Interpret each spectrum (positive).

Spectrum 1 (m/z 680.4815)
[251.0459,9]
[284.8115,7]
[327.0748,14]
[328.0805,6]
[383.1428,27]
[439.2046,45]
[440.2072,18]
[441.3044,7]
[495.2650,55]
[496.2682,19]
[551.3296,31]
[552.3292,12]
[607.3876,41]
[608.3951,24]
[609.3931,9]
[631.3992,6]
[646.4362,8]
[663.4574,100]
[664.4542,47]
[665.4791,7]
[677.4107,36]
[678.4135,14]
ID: Ion formula probably C42H67NO4P+. Confidence 0.86. Observed at 737 s.
Peaks: 664.4542 = C41H63NO4P+ | 663.4574 = C42H64O4P+ | 646.4362 = C41H61NO3P+ | 607.3876 = C38H56O4P+ | 551.3296 = C34H48O4P+ | 495.2650 = C30H40O4P+ | 439.2046 = C26H32O4P+ | 383.1428 = C22H24O4P+ | 251.0459 = C12H12O4P+

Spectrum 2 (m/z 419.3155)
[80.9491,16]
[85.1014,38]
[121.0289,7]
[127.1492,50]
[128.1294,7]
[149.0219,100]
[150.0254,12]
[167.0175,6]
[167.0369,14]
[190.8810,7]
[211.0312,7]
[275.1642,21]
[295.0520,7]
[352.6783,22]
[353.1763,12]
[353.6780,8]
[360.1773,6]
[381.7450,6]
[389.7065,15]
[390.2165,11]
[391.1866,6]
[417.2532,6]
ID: Ion C26H43O4+, likely [M+H]+ of C26H42O4; structure open. Observed at 741 s.

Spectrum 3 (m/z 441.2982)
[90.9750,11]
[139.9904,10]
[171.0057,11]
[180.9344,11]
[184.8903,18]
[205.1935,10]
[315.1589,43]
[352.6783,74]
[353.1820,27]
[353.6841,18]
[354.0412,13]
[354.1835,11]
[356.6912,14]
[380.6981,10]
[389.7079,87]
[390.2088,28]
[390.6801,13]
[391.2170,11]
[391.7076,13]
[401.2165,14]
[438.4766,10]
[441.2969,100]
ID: The ion is C26H42NaO4+. Another ion of the same compound would help confirm this. Much of the strong signal is not assigned to this ion. Observed at 735 s.

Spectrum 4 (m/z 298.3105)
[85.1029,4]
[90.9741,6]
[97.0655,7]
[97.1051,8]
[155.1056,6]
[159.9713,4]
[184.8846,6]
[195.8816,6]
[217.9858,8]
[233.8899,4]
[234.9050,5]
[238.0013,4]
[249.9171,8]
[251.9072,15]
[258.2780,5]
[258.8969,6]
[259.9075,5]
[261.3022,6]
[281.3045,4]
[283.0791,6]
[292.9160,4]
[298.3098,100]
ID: Ion formula probably C19H40NO+. Observed at 725 s.

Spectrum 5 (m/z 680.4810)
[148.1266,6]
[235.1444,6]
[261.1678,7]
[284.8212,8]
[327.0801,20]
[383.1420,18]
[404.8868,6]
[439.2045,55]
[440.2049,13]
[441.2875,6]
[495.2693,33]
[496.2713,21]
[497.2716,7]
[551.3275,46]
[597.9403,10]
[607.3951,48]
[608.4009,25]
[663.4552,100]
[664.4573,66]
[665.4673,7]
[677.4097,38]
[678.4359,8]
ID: Likely Tris(2,4-di-tert-butylphenyl)phosphate, CC(C)(C)c1ccc(OP(=O)(Oc2ccc(C(C)(C)C)cc2C(C)(C)C)Oc2ccc(C(C)(C)C)cc2C(C)(C)C)c(C(C)(C)C)c1 or a close isomer (C42H63O4P, [M+NH4]+). Confidence 0.80. Observed at 738 s.
Peaks: 663.4552 = C42H64O4P+ | 607.3951 = C38H56O4P+ | 551.3275 = C34H48O4P+ | 495.2693 = C30H40O4P+ | 439.2045 = C26H32O4P+ | 383.1420 = C22H24O4P+ | 235.1444 = C11H24O3P+
Structure candidates for C42H63O4P [M+NH4]+, most likely first: Tris(2,4-di-tert-butylphenyl)phosphate, CC(C)(C)c1ccc(OP(=O)(Oc2ccc(C(C)(C)C)cc2C(C)(C)C)Oc2ccc(C(C)(C)C)cc2C(C)(C)C)c(C(C)(C)C)c1, p=37% | something else, p=63%

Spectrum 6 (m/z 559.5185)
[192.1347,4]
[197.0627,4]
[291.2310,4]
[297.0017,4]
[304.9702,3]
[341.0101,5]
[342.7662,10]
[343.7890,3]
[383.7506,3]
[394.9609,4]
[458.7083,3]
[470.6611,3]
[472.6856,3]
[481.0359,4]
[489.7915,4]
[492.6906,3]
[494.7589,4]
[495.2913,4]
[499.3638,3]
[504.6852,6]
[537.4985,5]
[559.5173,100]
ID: Ion formula probably C34H68N2NaO2+. Another ion of the same compound would help confirm this. Observed at 715 s.

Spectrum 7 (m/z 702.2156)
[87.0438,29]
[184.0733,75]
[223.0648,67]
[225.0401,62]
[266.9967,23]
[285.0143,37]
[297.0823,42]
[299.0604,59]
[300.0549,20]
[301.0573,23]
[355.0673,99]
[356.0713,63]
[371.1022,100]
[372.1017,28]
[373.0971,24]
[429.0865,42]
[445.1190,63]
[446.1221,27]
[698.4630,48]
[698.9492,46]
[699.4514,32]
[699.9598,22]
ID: Likely siloxane background ion. A better scan would help confirm this. Confidence 0.93. Observed at 732 s.

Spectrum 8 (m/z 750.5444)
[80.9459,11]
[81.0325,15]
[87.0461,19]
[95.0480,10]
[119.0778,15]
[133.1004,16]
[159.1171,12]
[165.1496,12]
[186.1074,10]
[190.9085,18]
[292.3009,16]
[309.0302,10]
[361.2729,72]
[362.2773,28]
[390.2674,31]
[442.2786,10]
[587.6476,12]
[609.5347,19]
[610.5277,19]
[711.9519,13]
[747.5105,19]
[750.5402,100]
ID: Ion formula probably C43H77NO7P+. Observed at 722 s.

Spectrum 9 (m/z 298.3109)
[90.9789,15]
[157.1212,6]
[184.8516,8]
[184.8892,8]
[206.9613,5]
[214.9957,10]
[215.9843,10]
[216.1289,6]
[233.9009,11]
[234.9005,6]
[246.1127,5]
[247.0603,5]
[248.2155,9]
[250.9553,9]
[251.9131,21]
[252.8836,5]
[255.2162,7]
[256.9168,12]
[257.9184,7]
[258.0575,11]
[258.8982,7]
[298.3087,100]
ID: Ion formula probably C19H40NO+. Observed at 727 s.

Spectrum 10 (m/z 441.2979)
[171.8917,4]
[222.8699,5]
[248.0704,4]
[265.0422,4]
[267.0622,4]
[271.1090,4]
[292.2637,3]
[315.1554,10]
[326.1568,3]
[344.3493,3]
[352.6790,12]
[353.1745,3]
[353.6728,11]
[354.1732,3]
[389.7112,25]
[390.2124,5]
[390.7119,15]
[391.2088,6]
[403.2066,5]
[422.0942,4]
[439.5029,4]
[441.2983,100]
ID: The ion is C26H42NaO4+. Another ion of the same compound would help confirm this. Observed at 741 s.

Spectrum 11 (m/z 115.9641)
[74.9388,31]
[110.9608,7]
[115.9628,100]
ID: Likely inorganic or metal-containing ion. A better scan would help confirm this. Confidence 0.71. Observed at 724 s.

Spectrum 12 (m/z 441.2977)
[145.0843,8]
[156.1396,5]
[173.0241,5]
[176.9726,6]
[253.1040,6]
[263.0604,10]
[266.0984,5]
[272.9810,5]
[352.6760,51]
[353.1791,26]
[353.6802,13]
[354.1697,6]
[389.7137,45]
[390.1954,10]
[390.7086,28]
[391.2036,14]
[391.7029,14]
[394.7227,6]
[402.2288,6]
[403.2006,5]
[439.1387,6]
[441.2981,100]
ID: The ion is C26H42NaO4+. Another ion of the same compound would help confirm this. Much of the strong signal is not assigned to this ion. Observed at 737 s.

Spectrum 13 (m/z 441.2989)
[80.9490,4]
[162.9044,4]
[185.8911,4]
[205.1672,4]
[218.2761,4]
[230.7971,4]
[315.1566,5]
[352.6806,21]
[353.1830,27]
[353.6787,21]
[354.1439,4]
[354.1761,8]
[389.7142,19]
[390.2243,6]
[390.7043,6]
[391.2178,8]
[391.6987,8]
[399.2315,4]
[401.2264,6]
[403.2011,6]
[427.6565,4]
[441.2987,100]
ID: The ion is C26H42NaO4+. Another ion of the same compound would help confirm this. Observed at 740 s.

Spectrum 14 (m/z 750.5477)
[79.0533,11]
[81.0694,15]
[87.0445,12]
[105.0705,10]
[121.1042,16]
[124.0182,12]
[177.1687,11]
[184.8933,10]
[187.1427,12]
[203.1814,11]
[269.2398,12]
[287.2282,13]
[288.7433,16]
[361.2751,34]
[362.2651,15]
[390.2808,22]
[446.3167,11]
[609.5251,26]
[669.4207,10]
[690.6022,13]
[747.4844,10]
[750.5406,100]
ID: Ion formula probably C43H77NO7P+. A better scan would help confirm this. Observed at 723 s.

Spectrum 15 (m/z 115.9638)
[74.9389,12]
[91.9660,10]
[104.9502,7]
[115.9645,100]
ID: Likely inorganic or metal-containing ion. A better scan would help confirm this. Confidence 0.73. Observed at 727 s.

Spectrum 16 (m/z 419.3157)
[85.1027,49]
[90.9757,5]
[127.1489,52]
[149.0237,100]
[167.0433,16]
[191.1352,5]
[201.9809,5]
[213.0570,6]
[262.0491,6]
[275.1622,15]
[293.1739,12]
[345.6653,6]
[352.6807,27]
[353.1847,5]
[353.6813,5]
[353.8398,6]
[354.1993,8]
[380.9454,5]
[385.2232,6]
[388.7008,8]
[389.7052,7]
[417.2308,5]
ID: Ion C26H43O4+, likely [M+H]+ of C26H42O4; structure open. Confidence 0.83. Observed at 738 s.
Peaks: 293.1739 = C17H25O4+ | 275.1622 = C17H23O3+ | 149.0237 = C8H5O3+ | 127.1489 = C9H19+

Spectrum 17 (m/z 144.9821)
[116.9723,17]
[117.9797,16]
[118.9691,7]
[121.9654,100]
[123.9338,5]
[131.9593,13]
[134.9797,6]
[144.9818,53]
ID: Likely inorganic or metal-containing ion. Confidence 0.80. Observed at 745 s.

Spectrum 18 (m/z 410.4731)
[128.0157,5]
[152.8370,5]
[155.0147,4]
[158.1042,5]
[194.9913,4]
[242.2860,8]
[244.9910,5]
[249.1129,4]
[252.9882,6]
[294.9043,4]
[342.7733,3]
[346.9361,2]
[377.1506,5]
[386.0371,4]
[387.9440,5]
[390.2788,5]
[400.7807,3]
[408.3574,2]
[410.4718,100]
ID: Ion formula probably C28H60N+. Observed at 721 s.

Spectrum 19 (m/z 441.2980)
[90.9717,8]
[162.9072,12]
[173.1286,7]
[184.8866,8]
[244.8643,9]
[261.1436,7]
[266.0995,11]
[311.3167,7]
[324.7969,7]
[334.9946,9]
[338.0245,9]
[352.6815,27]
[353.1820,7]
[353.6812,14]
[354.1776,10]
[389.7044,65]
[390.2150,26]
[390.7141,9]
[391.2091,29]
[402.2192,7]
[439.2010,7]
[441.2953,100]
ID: The ion is C26H42NaO4+. Another ion of the same compound would help confirm this. Much of the strong signal is not assigned to this ion. Observed at 736 s.

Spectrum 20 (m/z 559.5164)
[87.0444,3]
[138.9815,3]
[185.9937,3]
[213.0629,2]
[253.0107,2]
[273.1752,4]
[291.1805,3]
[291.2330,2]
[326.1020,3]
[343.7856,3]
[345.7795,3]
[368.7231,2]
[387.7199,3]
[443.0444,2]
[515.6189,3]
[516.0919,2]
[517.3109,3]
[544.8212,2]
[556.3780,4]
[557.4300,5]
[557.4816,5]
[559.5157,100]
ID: Ion formula probably C34H68N2NaO2+. Another ion of the same compound would help confirm this. Observed at 717 s.

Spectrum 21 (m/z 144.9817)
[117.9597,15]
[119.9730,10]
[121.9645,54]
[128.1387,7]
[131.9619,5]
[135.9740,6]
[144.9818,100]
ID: Likely inorganic or metal-containing ion. Confidence 0.80. Observed at 743 s.

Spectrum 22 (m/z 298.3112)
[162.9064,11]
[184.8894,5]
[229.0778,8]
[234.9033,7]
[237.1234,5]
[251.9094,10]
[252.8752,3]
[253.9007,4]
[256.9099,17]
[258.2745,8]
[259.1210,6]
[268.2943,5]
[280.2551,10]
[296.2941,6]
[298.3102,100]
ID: Ion formula probably C19H40NO+. Observed at 726 s.

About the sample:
Source: Mus musculus
Acquired on: Bruker impact HD (Q-TOF)
Preparation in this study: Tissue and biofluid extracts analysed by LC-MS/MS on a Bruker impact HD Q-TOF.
Treatment: poly(I:C) (maternal immune stimulation)
Time: embryonic day 17.5
Material: urine
Data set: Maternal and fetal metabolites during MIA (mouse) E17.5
Keywords: Microbiome, pregnancy, fetomaternal
